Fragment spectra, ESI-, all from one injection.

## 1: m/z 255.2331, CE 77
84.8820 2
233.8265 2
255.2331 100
Ion formula C16H31O2-; adduct and structure open. A better scan would help confirm this. Elutes at 395 s.

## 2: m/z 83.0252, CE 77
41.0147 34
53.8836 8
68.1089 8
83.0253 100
Likely formula C3H4N2O ([M-H]-, ion C3H3N2O-). A better scan would help confirm this. (p = 0.90). Elutes at 395 s.
Structure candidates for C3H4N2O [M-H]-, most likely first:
  N-cyanoacetamide, CC(=O)NC#N 0.43
  other 0.57

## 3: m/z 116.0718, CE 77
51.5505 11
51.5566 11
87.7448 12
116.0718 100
Ion formula C5H10NO2-; adduct and structure open. A better scan would help confirm this. Elutes at 395 s.

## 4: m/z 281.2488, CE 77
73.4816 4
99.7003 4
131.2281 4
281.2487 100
Ion formula C18H33O2-; adduct and structure open. A better scan would help confirm this. Elutes at 396 s.

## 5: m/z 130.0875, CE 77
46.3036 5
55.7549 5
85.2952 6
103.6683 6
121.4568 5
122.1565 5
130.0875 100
Ion formula C6H12NO2-; adduct and structure open. A better scan would help confirm this. Elutes at 396 s.

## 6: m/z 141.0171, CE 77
59.0139 100 C2H3O2- loss of C2H3NaO2
Best ion formula, uncertain: C4H6NaO4-. Another ion of the same compound would help confirm this. (p = 0.84). Elutes at 396 s.

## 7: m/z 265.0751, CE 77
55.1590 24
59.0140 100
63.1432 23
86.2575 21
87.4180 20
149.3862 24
Best ion formula, uncertain: C10H17O6S-. A better scan would help confirm this. Some main peaks are unassigned, so the spectrum may be mixed. Elutes at 396 s.

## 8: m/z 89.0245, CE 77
40.0998 5
41.0034 5 C2HO- loss of CH4O2
43.0191 33 C2H3O- loss of CH2O2
52.7344 4
84.2201 4
89.0246 100 C3H5O3- precursor
Ion formula C3H5O3-; adduct and structure open. (p = 1.00). Elutes at 397 s.

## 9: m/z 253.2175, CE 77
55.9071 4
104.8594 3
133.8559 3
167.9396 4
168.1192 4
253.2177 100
Ion formula C16H29O2-; adduct and structure open. Elutes at 398 s.

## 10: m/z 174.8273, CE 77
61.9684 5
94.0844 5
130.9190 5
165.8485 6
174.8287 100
Likely inorganic or metal-containing ion. (p = 0.65). Elutes at 398 s.

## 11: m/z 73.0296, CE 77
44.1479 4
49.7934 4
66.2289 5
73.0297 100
Best ion formula, uncertain: C3H5O2-. A better scan would help confirm this. Elutes at 398 s.

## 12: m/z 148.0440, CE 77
46.9961 100 CH3S-
50.3669 12
74.2105 12
80.8809 11
Ion formula C5H10NO2S-; adduct and structure open. (p = 0.99). Elutes at 398 s.
Structure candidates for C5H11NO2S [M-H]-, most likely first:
  Methionine, CSCCC(N)C(=O)O 0.11
  other 0.89

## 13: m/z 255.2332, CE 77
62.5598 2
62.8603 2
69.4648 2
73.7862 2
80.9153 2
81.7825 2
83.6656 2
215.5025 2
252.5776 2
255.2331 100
Ion formula C16H31O2-; adduct and structure open. A better scan would help confirm this. Elutes at 399 s.

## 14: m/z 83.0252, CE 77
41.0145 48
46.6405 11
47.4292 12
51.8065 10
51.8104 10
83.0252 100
Ion formula C3H3N2O-; adduct and structure open. A better scan would help confirm this. (p = 0.98). Elutes at 399 s.
Structure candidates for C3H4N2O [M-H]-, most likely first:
  1,3-Dihydroimidazol-2-one, O=c1[nH]cc[nH]1 0.27
  Cyanoacetamide, N#CCC(N)=O 0.06
  4H-1,3-oxazol-5-imine, N=C1CN=CO1 0.04
  other 0.63

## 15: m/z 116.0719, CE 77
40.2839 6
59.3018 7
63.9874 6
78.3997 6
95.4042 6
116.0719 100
Ion formula C5H10NO2-; adduct and structure open. A better scan would help confirm this. Elutes at 399 s.

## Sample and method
Sample origin: Escherichia coli
MS platform: Thermo Orbitrap Exploris 240
Strain: clinical isolate
Time: 0 h
Dose: 4x MIC
Material: bacterial cell pellet
Project: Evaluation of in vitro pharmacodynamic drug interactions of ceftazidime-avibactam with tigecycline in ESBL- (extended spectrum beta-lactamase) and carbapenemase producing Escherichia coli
